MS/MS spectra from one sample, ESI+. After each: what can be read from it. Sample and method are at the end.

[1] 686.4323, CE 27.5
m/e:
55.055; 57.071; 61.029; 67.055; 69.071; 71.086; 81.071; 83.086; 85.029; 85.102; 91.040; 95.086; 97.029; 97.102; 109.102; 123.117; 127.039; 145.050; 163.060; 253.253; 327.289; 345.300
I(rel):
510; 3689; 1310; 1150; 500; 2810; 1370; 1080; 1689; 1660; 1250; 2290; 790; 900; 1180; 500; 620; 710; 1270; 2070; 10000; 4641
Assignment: Best ion formula, uncertain: C32H64NO14+.
Peak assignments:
- 55.055: C4H7+
- 57.071: C4H9+
- 61.029: C2H5O2+
- 67.055: C5H7+
- 69.071: C5H9+
- 71.086: C5H11+
- 81.071: C6H9+
- 83.086: C6H11+
- 85.029: C4H5O2+
- 85.102: C6H13+
- 91.040: C3H7O3+
- 95.086: C7H11+
- 97.029: C5H5O2+
- 97.102: C7H13+
- 109.102: C8H13+
- 123.117: C9H15+
- 127.039: C6H7O3+
- 145.050: C6H9O4+
- 163.060: C6H11O5+
- 253.253: C17H33O+
- 327.289: C20H39O3+
- 345.300: C20H41O4+

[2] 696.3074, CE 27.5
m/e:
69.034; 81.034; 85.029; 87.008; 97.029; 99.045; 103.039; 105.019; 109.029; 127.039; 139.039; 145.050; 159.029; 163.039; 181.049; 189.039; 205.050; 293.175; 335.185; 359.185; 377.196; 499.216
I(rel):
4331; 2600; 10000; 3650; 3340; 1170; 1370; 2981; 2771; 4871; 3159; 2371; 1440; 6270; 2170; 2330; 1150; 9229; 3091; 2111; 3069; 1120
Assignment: Best ion formula, uncertain: C30H50NO17+.
Peak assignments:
- 69.034: C4H5O+
- 81.034: C5H5O+
- 85.029: C4H5O2+
- 87.008: C3H3O3+
- 97.029: C5H5O2+
- 99.045: C5H7O2+
- 103.039: C4H7O3+
- 105.019: C3H5O4+
- 109.029: C6H5O2+
- 127.039: C6H7O3+
- 139.039: C7H7O3+
- 145.050: C6H9O4+
- 159.029: C6H7O5+
- 163.039: C9H7O3+
- 181.049: C9H9O4+
- 189.039: C7H9O6+
- 205.050: C11H9O4+
- 293.175: C17H25O4+
- 335.185: C19H27O5+
- 359.185: C21H27O5+
- 377.196: C21H29O6+

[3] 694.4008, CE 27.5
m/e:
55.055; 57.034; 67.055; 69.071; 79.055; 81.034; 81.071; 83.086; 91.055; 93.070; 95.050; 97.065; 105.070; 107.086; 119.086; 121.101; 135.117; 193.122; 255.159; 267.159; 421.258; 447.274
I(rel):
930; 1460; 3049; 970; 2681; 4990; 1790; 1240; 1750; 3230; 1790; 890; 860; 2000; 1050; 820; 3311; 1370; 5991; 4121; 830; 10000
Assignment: Ion C33H60NO14+, likely [M+NH4]+ of C33H56O14; structure open.
Peak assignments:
- 55.055: C4H7+
- 57.034: C3H5O+
- 67.055: C5H7+
- 69.071: C5H9+
- 79.055: C6H7+
- 81.034: C5H5O+
- 81.071: C6H9+
- 83.086: C6H11+
- 91.055: C7H7+
- 93.070: C7H9+
- 95.050: C6H7O+
- 97.065: C6H9O+
- 105.070: C8H9+
- 107.086: C8H11+
- 119.086: C9H11+
- 121.101: C9H13+
- 135.117: C10H15+
- 193.122: C12H17O2+
- 255.159: C14H23O4+
- 267.159: C15H23O4+

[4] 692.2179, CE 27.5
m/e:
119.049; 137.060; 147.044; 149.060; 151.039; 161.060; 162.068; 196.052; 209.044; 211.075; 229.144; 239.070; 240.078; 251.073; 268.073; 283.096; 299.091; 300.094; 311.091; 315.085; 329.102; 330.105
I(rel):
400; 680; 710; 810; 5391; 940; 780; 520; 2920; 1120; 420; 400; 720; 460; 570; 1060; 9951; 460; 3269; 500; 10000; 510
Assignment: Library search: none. Candidate ion formulas, none certain: C32H38NO16+ (score 0.76, explains 97%). The first would be C32H34O16 as [M+NH4]+. Under C32H38NO16+: assigned ions: 329.102 C18H17O6+, 311.091 C18H15O5+, 299.091 C17H15O5+, 283.096 C17H15O4+, 239.070 C15H11O3+, 229.144 C12H21O4+, 211.075 C14H11O2+, 209.044 C10H9O5+, 161.060 C10H9O2+, 151.039 C8H7O3+, 149.060 C9H9O2+, 147.044 C9H7O2+, 137.060 C8H9O2+, 119.049 C8H7O+.

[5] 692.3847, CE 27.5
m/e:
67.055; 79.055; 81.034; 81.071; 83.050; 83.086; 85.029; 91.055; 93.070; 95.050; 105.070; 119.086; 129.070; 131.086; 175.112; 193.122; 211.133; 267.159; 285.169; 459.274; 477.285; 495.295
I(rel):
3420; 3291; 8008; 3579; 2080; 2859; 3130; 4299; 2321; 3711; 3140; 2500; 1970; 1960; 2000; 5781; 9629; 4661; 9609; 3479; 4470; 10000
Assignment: Tentatively the lipid MGDG 24:4;O4 (C33H54O14, [M+NH4]+).
Peak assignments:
- 67.055: C5H7+
- 79.055: C6H7+
- 81.034: C5H5O+
- 81.071: C6H9+
- 83.050: C5H7O+
- 83.086: C6H11+
- 85.029: C4H5O2+
- 91.055: C7H7+
- 93.070: C7H9+
- 95.050: C6H7O+
- 105.070: C8H9+
- 119.086: C9H11+
- 129.070: C10H9+
- 131.086: C10H11+
- 175.112: C12H15O+
- 193.122: C12H17O2+
- 211.133: C12H19O3+
- 267.159: C15H23O4+
- 285.169: C15H25O5+
- 495.295: C27H43O8+

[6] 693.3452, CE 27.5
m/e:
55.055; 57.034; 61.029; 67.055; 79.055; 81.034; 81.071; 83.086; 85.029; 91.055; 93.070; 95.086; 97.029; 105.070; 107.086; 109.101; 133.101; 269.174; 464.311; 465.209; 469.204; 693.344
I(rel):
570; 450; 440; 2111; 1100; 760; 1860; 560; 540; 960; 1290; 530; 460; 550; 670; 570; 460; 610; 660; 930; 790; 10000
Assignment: Ion C34H54NaO13+, likely [M+Na]+ of C34H54O13; structure open.
Peak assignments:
- 55.055: C4H7+
- 57.034: C3H5O+
- 61.029: C2H5O2+
- 67.055: C5H7+
- 79.055: C6H7+
- 81.034: C5H5O+
- 81.071: C6H9+
- 83.086: C6H11+
- 85.029: C4H5O2+
- 91.055: C7H7+
- 93.070: C7H9+
- 95.086: C7H11+
- 97.029: C5H5O2+
- 105.070: C8H9+
- 107.086: C8H11+
- 109.101: C8H13+
- 133.101: C10H13+
- 269.174: C15H25O4+
- 465.209: C22H34NaO9+
- 469.204: C21H34NaO10+
- 693.344: precursor

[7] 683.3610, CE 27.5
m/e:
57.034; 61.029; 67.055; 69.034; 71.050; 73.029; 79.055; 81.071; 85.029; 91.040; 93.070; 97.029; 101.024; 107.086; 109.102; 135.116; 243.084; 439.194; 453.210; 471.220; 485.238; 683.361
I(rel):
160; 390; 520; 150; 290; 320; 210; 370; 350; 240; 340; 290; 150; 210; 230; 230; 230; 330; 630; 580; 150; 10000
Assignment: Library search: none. No confident formula. Small ions: 109.102 C8H13+, 107.086 C8H11+, 97.029 C5H5O2+, 93.070 C7H9+.

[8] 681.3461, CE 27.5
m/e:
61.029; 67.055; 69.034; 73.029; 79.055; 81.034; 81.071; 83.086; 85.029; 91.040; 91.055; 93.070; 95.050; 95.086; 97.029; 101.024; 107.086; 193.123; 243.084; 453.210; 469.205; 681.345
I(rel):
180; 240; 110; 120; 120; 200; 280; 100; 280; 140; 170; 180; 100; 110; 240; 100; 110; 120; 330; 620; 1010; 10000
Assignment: Ion C33H54NaO13+, likely [M+Na]+ of C33H54O13; structure open.
Peak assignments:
- 61.029: C2H5O2+
- 67.055: C5H7+
- 69.034: C4H5O+
- 73.029: C3H5O2+
- 79.055: C6H7+
- 81.034: C5H5O+
- 81.071: C6H9+
- 83.086: C6H11+
- 85.029: C4H5O2+
- 91.040: C3H7O3+
- 91.055: C7H7+
- 93.070: C7H9+
- 95.050: C6H7O+
- 95.086: C7H11+
- 97.029: C5H5O2+
- 101.024: C4H5O3+
- 107.086: C8H11+
- 193.123: C12H17O2+
- 243.084: C9H16NaO6+
- 453.210: C21H34NaO9+
- 469.205: C21H34NaO10+
- 681.345: precursor

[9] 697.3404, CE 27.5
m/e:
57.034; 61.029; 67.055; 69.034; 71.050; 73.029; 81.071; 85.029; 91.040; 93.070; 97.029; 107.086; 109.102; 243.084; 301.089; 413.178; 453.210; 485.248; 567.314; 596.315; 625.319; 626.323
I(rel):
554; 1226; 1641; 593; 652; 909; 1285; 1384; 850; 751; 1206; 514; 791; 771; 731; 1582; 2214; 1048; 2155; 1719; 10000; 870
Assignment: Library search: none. No confident formula. Small ions: 109.102 C8H13+, 107.086 C8H11+, 93.070 C7H9+, 91.040 C3H7O3+.

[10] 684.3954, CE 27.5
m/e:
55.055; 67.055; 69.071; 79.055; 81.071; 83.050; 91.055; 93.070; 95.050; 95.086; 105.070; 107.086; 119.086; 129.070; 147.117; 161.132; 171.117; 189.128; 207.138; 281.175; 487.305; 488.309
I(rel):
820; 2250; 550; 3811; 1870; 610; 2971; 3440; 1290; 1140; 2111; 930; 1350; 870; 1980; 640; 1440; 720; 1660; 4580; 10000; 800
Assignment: Ion C35H58NO12+, likely [M+NH4]+ of C35H54O12; structure open.
Peak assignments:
- 55.055: C4H7+
- 67.055: C5H7+
- 69.071: C5H9+
- 79.055: C6H7+
- 81.071: C6H9+
- 83.050: C5H7O+
- 91.055: C7H7+
- 93.070: C7H9+
- 95.050: C6H7O+
- 95.086: C7H11+
- 105.070: C8H9+
- 107.086: C8H11+
- 119.086: C9H11+
- 129.070: C10H9+
- 147.117: C11H15+
- 161.132: C12H17+
- 171.117: C13H15+
- 189.128: C13H17O+
- 207.138: C13H19O2+
- 281.175: C16H25O4+
- 487.305: C29H43O6+

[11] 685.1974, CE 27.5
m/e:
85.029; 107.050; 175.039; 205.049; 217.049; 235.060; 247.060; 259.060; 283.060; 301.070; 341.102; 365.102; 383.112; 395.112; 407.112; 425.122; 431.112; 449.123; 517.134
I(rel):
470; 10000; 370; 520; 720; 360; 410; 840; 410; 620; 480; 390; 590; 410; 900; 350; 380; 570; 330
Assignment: Ion C30H37O18+, likely [M+H]+ of C30H36O18; structure open.
Structure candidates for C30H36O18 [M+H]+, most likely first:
- O=C(O)CC(=O)OCC1OC(c2c(O)c(C(=O)CCc3ccc(O)cc3)c(O)c(C3OC(CO)C(O)C(O)C3O)c2O)C(O)C(O)C1O (in silico) (11%)
- not listed (89%)
Peak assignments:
- 85.029: C4H5O2+
- 107.050: C7H7O+
- 205.049: C11H9O4+
- 217.049: C12H9O4+
- 247.060: C13H11O5+
- 259.060: C14H11O5+
- 283.060: C16H11O5+
- 301.070: C16H13O6+
- 341.102: C19H17O6+
- 383.112: C21H19O7+
- 395.112: C22H19O7+

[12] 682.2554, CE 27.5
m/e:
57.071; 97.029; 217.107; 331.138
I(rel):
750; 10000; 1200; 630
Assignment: Ion C28H44NO18+, likely [M+NH4]+ of C28H40O18; structure open.
Peak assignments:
- 57.071: C4H9+
- 97.029: C5H5O2+
- 217.107: C10H17O5+
- 331.138: C15H23O8+

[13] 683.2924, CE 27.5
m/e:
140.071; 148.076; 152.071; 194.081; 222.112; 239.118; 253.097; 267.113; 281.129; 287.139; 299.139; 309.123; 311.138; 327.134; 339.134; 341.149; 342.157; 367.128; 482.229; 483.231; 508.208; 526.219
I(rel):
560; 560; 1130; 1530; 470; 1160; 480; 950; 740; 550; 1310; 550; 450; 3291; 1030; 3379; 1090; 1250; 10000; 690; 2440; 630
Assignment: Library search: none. Candidate ion formulas, none certain: C34H43N4O11+ (score 0.13, explains 100%). Small ions: 152.071 C8H10NO2+, 140.071 C7H10NO2+.

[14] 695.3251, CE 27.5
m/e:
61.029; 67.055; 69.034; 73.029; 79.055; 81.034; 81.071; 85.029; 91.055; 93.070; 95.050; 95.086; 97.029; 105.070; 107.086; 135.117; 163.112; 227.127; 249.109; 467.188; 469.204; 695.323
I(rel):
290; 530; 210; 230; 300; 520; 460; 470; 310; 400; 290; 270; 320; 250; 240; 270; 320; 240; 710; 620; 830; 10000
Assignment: Best ion formula, uncertain: C33H52NaO14+.
Peak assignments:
- 61.029: C2H5O2+
- 67.055: C5H7+
- 69.034: C4H5O+
- 73.029: C3H5O2+
- 79.055: C6H7+
- 81.034: C5H5O+
- 81.071: C6H9+
- 85.029: C4H5O2+
- 91.055: C7H7+
- 93.070: C7H9+
- 95.050: C6H7O+
- 95.086: C7H11+
- 97.029: C5H5O2+
- 105.070: C8H9+
- 107.086: C8H11+
- 135.117: C10H15+
- 163.112: C11H15O+
- 227.127: C12H19O4+
- 249.109: C12H18NaO4+
- 467.188: C21H32NaO10+
- 469.204: C21H34NaO10+
- 695.323: precursor

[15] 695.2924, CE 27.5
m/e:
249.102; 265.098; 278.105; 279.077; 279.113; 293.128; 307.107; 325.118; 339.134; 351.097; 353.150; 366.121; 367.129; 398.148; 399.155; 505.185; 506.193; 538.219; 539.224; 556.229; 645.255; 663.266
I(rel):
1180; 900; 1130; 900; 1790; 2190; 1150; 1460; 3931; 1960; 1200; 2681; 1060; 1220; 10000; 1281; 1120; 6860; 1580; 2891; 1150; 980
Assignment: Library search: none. Candidate ion formulas, none certain: C35H43N4O11+ (score 0.09, explains 100%).

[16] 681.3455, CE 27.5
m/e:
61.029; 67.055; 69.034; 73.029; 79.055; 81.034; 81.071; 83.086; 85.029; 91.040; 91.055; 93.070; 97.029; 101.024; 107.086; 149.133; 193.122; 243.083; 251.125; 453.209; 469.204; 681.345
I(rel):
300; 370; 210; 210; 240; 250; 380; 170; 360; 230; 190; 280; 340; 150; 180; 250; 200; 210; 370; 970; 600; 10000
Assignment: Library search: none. No confident formula. Small ions: 149.133 C11H17+, 101.024 C4H5O3+, 97.029 C5H5O2+, 93.070 C7H9+, 91.055 C7H7+, 85.029 C4H5O2+. Often a marker: 91.055 (benzyl or tropylium); isomers are possible.

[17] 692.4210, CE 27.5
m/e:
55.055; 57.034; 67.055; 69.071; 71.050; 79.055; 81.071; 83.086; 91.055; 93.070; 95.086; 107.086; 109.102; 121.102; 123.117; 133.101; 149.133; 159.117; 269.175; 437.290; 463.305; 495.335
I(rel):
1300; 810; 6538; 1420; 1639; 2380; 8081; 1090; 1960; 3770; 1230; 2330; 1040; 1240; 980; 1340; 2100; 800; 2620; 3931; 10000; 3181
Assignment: Best ion formula, uncertain: C34H62NO13+.
Peak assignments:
- 55.055: C4H7+
- 57.034: C3H5O+
- 67.055: C5H7+
- 69.071: C5H9+
- 71.050: C4H7O+
- 79.055: C6H7+
- 81.071: C6H9+
- 83.086: C6H11+
- 91.055: C7H7+
- 93.070: C7H9+
- 95.086: C7H11+
- 107.086: C8H11+
- 109.102: C8H13+
- 121.102: C9H13+
- 123.117: C9H15+
- 133.101: C10H13+
- 149.133: C11H17+
- 159.117: C12H15+
- 269.175: C15H25O4+
- 437.290: C25H41O6+
- 495.335: C31H45NO4+•

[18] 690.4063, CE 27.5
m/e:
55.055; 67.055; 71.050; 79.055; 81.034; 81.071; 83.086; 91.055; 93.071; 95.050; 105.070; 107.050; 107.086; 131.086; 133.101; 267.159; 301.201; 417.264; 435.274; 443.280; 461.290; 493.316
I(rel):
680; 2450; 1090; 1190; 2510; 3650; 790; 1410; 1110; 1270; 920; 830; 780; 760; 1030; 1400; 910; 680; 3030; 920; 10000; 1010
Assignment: Ion C34H60NO13+, likely [M+NH4]+ of C34H56O13; structure open.
Peak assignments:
- 55.055: C4H7+
- 67.055: C5H7+
- 71.050: C4H7O+
- 79.055: C6H7+
- 81.034: C5H5O+
- 81.071: C6H9+
- 83.086: C6H11+
- 91.055: C7H7+
- 93.071: C7H9+
- 95.050: C6H7O+
- 105.070: C8H9+
- 107.050: C7H7O+
- 107.086: C8H11+
- 131.086: C10H11+
- 133.101: C10H13+
- 267.159: C15H23O4+
- 301.201: C16H29O5+
- 435.274: C25H39O6+
- 493.316: C28H45O7+

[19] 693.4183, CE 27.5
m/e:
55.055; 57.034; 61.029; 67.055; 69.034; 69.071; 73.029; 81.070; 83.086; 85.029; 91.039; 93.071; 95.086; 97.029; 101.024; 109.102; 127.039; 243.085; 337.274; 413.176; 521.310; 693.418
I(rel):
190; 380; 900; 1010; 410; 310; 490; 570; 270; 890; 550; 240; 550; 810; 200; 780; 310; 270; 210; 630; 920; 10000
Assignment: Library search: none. No confident formula. Small ions: 127.039 C6H7O3+, 109.102 C8H13+, 101.024 C4H5O3+, 97.029 C5H5O2+, 95.086 C7H11+, 91.039 C3H7O3+.

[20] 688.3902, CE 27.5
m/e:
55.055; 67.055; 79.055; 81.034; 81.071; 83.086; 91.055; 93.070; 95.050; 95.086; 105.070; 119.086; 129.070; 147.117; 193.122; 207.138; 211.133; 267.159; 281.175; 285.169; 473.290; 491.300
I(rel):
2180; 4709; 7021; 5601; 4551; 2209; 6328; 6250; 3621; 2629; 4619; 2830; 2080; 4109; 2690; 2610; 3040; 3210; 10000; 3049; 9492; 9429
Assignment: Ion C34H58NO13+, likely [M+NH4]+ of C34H54O13; structure open.
Peak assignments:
- 55.055: C4H7+
- 67.055: C5H7+
- 79.055: C6H7+
- 81.034: C5H5O+
- 81.071: C6H9+
- 83.086: C6H11+
- 91.055: C7H7+
- 93.070: C7H9+
- 95.050: C6H7O+
- 95.086: C7H11+
- 105.070: C8H9+
- 119.086: C9H11+
- 129.070: C10H9+
- 147.117: C11H15+
- 193.122: C12H17O2+
- 207.138: C13H19O2+
- 211.133: C12H19O3+
- 267.159: C15H23O4+
- 281.175: C16H25O4+
- 285.169: C15H25O5+
- 491.300: C28H43O7+

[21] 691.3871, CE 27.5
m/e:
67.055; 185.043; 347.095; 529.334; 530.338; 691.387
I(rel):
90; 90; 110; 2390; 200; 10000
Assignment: Best ion formula, uncertain: C32H60NaO14+.
Peak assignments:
- 347.095: C12H20NaO10+
- 529.334: C26H50NaO9+
- 691.387: precursor

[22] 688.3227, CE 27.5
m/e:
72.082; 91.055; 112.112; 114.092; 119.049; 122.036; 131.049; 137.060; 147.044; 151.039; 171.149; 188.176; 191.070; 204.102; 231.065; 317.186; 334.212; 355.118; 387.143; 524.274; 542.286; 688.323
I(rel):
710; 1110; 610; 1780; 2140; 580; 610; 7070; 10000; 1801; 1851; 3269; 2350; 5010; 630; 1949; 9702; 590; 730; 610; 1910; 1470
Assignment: Best ion formula, uncertain: C38H46N3O9+.
Peak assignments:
- 72.082: C4H10N+
- 91.055: C7H7+
- 112.112: C7H14N+
- 114.092: C6H12NO+
- 119.049: C8H7O+
- 131.049: C9H7O+
- 137.060: C8H9O2+
- 147.044: C9H7O2+
- 151.039: C8H7O3+
- 171.149: C9H19N2O+
- 188.176: C9H22N3O+
- 191.070: C11H11O3+
- 204.102: C12H14NO2+
- 231.065: C13H11O4+
- 317.186: C18H25N2O3+
- 334.212: C18H28N3O3+
- 355.118: C20H19O6+
- 387.143: C21H23O7+
- 542.286: C29H40N3O7+
- 688.323: precursor

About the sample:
Species named by the depositors: Ardisia japonica
MS platform: Q Exactive
Dataset: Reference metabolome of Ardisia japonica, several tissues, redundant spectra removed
